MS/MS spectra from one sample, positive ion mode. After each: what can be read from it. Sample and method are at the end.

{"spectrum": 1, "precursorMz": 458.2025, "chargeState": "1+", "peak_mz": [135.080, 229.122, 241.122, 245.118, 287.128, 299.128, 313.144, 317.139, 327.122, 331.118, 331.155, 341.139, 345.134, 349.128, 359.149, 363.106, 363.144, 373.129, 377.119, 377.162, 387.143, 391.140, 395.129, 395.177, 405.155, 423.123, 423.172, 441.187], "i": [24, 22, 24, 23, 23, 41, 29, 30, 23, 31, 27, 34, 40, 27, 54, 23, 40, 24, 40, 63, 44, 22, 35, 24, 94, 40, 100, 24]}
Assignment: C21H32NO10+; most likely C21H28O10 as [M+NH4]+. No structure assigned. RT 317 s.
Annotated peaks: 135.080 C9H11O+ | 229.122 C15H17O2+ | 241.122 C16H17O2+ | 245.118 C15H17O3+ | 299.128 C18H19O4+ | 313.144 C19H21O4+ | 317.139 C18H21O5+ | 327.122 C19H19O5+ | 331.118 C18H19O6+ | 331.155 C19H23O5+ | 341.139 C20H21O5+ | 345.134 C19H21O6+ | 349.128 C18H21O7+ | 359.149 C20H23O6+ | 363.144 C19H23O7+ | 373.129 C20H21O7+ | 387.143 C21H23O7+ | 391.140 C20H23O8+ | 405.155 C21H25O8+

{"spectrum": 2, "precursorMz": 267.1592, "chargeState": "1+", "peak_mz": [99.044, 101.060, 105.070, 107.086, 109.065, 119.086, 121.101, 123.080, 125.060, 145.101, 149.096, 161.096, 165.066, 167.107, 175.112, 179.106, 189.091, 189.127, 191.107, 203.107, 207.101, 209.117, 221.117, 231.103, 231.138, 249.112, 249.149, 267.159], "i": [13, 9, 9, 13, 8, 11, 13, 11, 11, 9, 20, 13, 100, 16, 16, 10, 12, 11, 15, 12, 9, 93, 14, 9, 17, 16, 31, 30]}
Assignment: C15H23O4+; most likely C15H22O4 as [M+H]+. No structure assigned. RT 323 s.
Structure candidates for C15H22O4 [M+H]+, most likely first: CC1=COC2OC3(C)CCC4C(C)CCC1C24OO3 20% | none of these 80%
Annotated peaks: 99.044 C5H7O2+ | 101.060 C5H9O2+ | 105.070 C8H9+ | 107.086 C8H11+ | 109.065 C7H9O+ | 119.086 C9H11+ | 123.080 C8H11O+ | 125.060 C7H9O2+ | 145.101 C11H13+ | 149.096 C10H13O+ | 161.096 C11H13O+ | 167.107 C10H15O2+ | 175.112 C12H15O+ | 179.106 C11H15O2+ | 189.091 C12H13O2+ | 189.127 C13H17O+ | 191.107 C12H15O2+ | 203.107 C13H15O2+ | 207.101 C12H15O3+ | 209.117 C12H17O3+ | 221.117 C13H17O3+ | 231.138 C15H19O2+ | 249.149 C15H21O3+ | 267.159 C15H23O4+ (precursor)

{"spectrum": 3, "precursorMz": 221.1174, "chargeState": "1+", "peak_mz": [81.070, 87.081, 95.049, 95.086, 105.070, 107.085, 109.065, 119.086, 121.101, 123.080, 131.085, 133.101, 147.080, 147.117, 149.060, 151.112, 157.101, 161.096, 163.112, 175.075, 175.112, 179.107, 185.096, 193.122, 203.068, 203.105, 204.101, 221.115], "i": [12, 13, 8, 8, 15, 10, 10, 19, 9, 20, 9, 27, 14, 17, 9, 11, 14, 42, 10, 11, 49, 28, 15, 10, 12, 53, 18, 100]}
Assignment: Losses from the precursor: C2H2O to 179.107, CH2O2 to 175.112, C2H4O2 to 161.096, C2H2O3 to 147.117. Low-mass fragments fit 163.112 C11H15O+, 157.101 C12H13+, 151.112 C10H15O+, 147.117 C11H15+, 133.101 C10H13+, 131.085 C10H11+, 123.080 C8H11O+, 119.086 C9H11+, 109.065 C7H9O+, 107.085 C8H11+, 105.070 C8H9+, 95.086 C7H11+, 95.049 C6H7O+, 87.081 C5H11O+, 81.070 C6H9+. No formula scored well. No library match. RT 326 s.

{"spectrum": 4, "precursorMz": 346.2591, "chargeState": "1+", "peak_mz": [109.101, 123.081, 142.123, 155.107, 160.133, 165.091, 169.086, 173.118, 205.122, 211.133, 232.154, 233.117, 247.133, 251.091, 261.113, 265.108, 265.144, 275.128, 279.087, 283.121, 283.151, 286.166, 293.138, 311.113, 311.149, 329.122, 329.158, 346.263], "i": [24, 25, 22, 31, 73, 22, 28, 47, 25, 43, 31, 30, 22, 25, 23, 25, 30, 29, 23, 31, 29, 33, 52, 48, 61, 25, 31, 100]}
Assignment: Low-mass fragments fit 173.118 C9H17O3+, 160.133 C8H18NO2+, 155.107 C9H15O2+, 142.123 C8H16NO+, 123.081 C8H11O+, 109.101 C8H13+. No formula scored well. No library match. RT 337 s.

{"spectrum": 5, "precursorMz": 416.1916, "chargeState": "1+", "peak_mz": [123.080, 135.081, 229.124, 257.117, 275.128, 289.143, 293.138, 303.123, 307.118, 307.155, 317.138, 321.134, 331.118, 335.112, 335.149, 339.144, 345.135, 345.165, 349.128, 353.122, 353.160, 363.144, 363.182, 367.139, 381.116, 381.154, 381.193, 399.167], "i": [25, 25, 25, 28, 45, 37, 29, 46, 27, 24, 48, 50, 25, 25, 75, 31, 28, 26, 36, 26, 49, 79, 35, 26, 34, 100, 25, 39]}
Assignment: C19H30NO9+; most likely C19H26O9 as [M+NH4]+. No structure assigned. RT 340 s.
Annotated peaks: 123.080 C8H11O+ | 135.081 C9H11O+ | 257.117 C16H17O3+ | 275.128 C16H19O4+ | 289.143 C17H21O4+ | 293.138 C16H21O5+ | 303.123 C17H19O5+ | 307.118 C16H19O6+ | 307.155 C17H23O5+ | 317.138 C18H21O5+ | 321.134 C17H21O6+ | 331.118 C18H19O6+ | 335.112 C17H19O7+ | 335.149 C18H23O6+ | 339.144 C17H23O7+ | 349.128 C18H21O7+ | 353.160 C18H25O7+ | 363.144 C19H23O7+ | 367.139 C18H23O8+ | 381.154 C19H25O8+

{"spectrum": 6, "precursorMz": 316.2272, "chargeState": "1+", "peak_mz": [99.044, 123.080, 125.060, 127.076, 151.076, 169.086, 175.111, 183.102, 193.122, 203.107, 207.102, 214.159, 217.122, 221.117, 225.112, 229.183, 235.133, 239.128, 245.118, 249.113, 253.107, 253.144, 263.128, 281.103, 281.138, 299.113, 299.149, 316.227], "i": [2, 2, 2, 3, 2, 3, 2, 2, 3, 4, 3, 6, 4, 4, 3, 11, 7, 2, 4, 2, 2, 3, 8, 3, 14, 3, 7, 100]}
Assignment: Tentative composition C20H30NO2+. This spectrum alone may not be enough to confirm it. RT 342 s.

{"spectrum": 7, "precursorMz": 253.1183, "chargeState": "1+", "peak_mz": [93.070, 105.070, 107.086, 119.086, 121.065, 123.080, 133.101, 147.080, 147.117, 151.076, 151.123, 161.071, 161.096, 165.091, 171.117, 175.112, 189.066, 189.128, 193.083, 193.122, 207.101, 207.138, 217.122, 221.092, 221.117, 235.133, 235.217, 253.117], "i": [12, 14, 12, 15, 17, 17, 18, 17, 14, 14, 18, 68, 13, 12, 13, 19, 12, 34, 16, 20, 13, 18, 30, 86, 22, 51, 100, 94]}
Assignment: C12H17N2O4+; most likely C12H16N2O4 as [M+H]+. No structure assigned. RT 350 s.
Annotated peaks: 93.070 C7H9+ | 105.070 C8H9+ | 107.086 C8H11+ | 119.086 C9H11+ | 121.065 C8H9O+ | 123.080 C8H11O+ | 133.101 C10H13+ | 147.080 C10H11O+ | 147.117 C11H15+ | 151.076 C9H11O2+ | 151.123 C9H15N2+ | 161.071 C9H9N2O+ | 161.096 C11H13O+ | 165.091 C10H13O2+ | 189.066 C10H9N2O2+ | 221.092 C11H13N2O3+ | 253.117 C12H17N2O4+ (precursor)

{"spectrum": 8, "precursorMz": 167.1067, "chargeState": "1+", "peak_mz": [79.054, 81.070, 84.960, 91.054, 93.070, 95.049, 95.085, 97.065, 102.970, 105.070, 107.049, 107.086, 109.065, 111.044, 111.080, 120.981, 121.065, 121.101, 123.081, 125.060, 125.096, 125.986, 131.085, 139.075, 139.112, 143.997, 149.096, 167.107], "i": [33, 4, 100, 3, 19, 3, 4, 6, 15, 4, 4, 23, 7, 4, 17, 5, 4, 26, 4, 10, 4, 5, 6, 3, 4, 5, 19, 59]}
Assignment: Ion formula C10H15O2+; adduct and structure open. RT 350 s.
Annotated peaks: 79.054 C6H7+ | 81.070 C6H9+ | 93.070 C7H9+ | 95.085 C7H11+ | 97.065 C6H9O+ | 107.086 C8H11+ | 109.065 C7H9O+ | 111.080 C7H11O+ | 123.081 C8H11O+ | 125.060 C7H9O2+ | 125.096 C8H13O+ | 131.085 C10H11+ | 149.096 C10H13O+ | 167.107 C10H15O2+ (precursor)

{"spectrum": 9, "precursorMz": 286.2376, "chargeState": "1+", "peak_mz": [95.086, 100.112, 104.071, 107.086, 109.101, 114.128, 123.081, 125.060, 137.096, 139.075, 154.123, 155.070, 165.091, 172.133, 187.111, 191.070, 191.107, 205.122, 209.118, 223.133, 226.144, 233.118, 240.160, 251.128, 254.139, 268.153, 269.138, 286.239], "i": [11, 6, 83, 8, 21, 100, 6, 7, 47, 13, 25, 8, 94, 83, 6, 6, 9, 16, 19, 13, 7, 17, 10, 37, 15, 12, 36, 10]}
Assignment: C16H32NO3+; most likely C16H31NO3 as [M+H]+. No structure assigned. RT 351 s.
Annotated peaks: 95.086 C7H11+ | 100.112 C6H14N+ | 104.071 C4H10NO2+ | 107.086 C8H11+ | 109.101 C8H13+ | 114.128 C7H16N+ | 123.081 C8H11O+ | 125.060 C7H9O2+ | 137.096 C9H13O+ | 139.075 C8H11O2+ | 154.123 C9H16NO+ | 155.070 C8H11O3+ | 172.133 C9H18NO2+ | 286.239 C16H32NO3+ (precursor)

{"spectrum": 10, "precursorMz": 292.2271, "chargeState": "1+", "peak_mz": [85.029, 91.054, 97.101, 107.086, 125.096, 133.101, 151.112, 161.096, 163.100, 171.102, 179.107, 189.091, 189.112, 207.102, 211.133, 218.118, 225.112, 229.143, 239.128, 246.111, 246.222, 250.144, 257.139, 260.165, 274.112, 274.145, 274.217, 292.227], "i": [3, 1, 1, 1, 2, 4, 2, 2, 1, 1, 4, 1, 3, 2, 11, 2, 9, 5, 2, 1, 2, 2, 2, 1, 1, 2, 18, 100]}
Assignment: Ion formula C18H30NO2+; adduct and structure open. RT 354 s.

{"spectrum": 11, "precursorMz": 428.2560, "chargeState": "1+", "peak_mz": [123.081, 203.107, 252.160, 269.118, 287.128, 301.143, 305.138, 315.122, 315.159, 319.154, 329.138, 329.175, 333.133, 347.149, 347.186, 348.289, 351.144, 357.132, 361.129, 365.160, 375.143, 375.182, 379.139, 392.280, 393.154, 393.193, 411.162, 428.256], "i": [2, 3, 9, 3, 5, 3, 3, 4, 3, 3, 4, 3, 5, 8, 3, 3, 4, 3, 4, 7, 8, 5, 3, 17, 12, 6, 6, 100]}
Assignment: Losses from the precursor: HCl to 392.280, HPO3 to 348.289. Low-mass fragments fit 123.081 C8H11O+. No formula scored well. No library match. RT 362 s.

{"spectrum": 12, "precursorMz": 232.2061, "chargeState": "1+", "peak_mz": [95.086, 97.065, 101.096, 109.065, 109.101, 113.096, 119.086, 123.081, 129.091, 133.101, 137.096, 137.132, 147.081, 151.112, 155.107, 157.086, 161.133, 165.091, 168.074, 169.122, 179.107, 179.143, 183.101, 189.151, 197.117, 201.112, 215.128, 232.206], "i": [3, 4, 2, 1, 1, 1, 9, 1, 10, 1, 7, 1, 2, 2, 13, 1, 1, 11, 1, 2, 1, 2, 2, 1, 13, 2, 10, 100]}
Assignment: Low-mass fragments fit 161.133 C12H17+, 137.132 C10H17+, 133.101 C10H13+, 119.086 C9H11+, 109.101 C8H13+, 95.086 C7H11+. No formula scored well. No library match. RT 377 s.

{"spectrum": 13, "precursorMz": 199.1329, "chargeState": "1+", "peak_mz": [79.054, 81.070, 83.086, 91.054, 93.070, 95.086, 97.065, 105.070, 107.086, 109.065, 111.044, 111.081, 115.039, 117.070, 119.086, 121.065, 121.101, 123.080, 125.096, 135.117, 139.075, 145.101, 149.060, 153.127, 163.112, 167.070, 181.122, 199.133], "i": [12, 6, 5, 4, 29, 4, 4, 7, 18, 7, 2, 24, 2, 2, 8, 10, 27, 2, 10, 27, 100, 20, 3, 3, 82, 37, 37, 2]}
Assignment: C11H19O3+; most likely C11H18O3 as [M+H]+. No structure assigned. RT 380 s.
Annotated peaks: 79.054 C6H7+ | 81.070 C6H9+ | 83.086 C6H11+ | 93.070 C7H9+ | 95.086 C7H11+ | 105.070 C8H9+ | 107.086 C8H11+ | 109.065 C7H9O+ | 111.081 C7H11O+ | 119.086 C9H11+ | 121.065 C8H9O+ | 125.096 C8H13O+ | 135.117 C10H15+ | 139.075 C8H11O2+ | 145.101 C11H13+ | 163.112 C11H15O+ | 181.122 C11H17O2+ | 199.133 C11H19O3+ (precursor)

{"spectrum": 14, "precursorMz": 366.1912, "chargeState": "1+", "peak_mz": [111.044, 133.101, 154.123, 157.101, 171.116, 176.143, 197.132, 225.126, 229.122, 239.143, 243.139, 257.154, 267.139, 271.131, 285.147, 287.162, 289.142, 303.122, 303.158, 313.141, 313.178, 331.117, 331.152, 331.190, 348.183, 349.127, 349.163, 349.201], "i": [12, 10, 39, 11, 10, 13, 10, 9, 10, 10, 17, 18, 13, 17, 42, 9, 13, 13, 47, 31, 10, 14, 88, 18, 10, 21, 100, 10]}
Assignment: Ion formula C19H28NO6+; adduct and structure open. A better scan would help confirm this. RT 387 s.

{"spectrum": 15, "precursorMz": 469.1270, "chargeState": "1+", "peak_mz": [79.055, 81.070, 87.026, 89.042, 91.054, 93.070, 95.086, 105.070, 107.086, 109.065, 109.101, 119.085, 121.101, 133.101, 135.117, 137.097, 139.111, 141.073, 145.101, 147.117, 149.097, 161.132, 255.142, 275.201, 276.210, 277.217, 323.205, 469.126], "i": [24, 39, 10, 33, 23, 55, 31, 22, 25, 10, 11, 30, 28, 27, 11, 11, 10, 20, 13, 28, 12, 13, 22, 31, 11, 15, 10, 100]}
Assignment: Low-mass fragments fit 161.132 C12H17+, 149.097 C10H13O+, 147.117 C11H15+, 145.101 C11H13+, 135.117 C10H15+, 133.101 C10H13+, 119.085 C9H11+, 109.101 C8H13+, 109.065 C7H9O+, 107.086 C8H11+, 105.070 C8H9+, 95.086 C7H11+, 93.070 C7H9+, 91.054 C7H7+, 81.070 C6H9+, 79.055 C6H7+. Commonly read as 91.054 (benzyl or tropylium), though other structures fit. Tentative formulas, best first: C20H25N2O9S+, score 0.16. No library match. RT 392 s.

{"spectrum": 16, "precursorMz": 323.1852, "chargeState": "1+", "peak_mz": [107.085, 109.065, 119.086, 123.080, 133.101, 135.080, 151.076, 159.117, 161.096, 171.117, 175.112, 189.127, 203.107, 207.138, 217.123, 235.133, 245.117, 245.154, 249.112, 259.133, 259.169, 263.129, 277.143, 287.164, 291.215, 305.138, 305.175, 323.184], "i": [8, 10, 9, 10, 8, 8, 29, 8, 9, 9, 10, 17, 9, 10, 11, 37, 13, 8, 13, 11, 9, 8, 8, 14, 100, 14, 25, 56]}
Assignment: Ion formula C18H27O5+; adduct and structure open. RT 396 s.
Annotated peaks: 107.085 C8H11+ | 109.065 C7H9O+ | 119.086 C9H11+ | 123.080 C8H11O+ | 133.101 C10H13+ | 135.080 C9H11O+ | 151.076 C9H11O2+ | 159.117 C12H15+ | 161.096 C11H13O+ | 171.117 C13H15+ | 175.112 C12H15O+ | 189.127 C13H17O+ | 203.107 C13H15O2+ | 207.138 C13H19O2+ | 217.123 C14H17O2+ | 235.133 C14H19O3+ | 245.117 C15H17O3+ | 245.154 C16H21O2+ | 249.112 C14H17O4+ | 259.133 C16H19O3+ | 259.169 C17H23O2+ | 263.129 C15H19O4+ | 277.143 C16H21O4+ | 287.164 C18H23O3+ | 305.175 C18H25O4+ | 323.184 C18H27O5+ (precursor)

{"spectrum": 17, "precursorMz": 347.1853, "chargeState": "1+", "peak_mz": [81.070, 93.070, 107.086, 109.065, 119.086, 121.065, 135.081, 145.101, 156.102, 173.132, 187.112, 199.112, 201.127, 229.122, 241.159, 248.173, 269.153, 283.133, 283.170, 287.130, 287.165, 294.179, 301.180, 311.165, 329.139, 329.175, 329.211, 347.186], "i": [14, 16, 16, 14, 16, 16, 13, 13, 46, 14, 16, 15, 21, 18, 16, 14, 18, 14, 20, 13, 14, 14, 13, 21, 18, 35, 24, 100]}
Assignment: Ion formula C20H27O5+; adduct and structure open. RT 404 s.
Annotated peaks: 81.070 C6H9+ | 93.070 C7H9+ | 107.086 C8H11+ | 109.065 C7H9O+ | 119.086 C9H11+ | 121.065 C8H9O+ | 135.081 C9H11O+ | 145.101 C11H13+ | 173.132 C13H17+ | 187.112 C13H15O+ | 199.112 C14H15O+ | 201.127 C14H17O+ | 229.122 C15H17O2+ | 241.159 C17H21O+ | 269.153 C18H21O2+ | 283.133 C18H19O3+ | 283.170 C19H23O2+ | 287.165 C18H23O3+ | 301.180 C19H25O3+ | 311.165 C20H23O3+ | 329.175 C20H25O4+ | 347.186 C20H27O5+ (precursor)

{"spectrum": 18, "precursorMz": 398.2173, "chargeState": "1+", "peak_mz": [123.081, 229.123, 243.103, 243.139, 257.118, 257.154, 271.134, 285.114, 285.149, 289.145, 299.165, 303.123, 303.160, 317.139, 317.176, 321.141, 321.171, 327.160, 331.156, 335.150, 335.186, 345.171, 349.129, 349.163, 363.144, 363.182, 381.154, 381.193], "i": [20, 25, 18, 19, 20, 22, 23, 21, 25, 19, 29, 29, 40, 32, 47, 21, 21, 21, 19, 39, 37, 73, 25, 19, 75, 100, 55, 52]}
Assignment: C20H32NO7+; most likely C20H28O7 as [M+NH4]+. No structure assigned. RT 405 s.

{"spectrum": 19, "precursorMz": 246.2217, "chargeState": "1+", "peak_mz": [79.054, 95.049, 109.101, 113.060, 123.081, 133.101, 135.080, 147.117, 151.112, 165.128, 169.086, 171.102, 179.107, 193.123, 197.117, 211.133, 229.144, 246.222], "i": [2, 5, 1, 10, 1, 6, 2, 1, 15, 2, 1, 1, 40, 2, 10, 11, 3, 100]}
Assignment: Low-mass fragments fit 133.101 C10H13+, 79.054 C6H7+. No formula scored well. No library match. RT 408 s.

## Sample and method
Source given for the study: environmental samples
Preparation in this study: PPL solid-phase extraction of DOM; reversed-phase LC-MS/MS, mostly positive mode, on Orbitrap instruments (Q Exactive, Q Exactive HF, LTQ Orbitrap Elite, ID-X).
Material: algae extract 45% in marine DOM
Method: laboratory 1
Extract: PPL solid-phase extraction
Dataset: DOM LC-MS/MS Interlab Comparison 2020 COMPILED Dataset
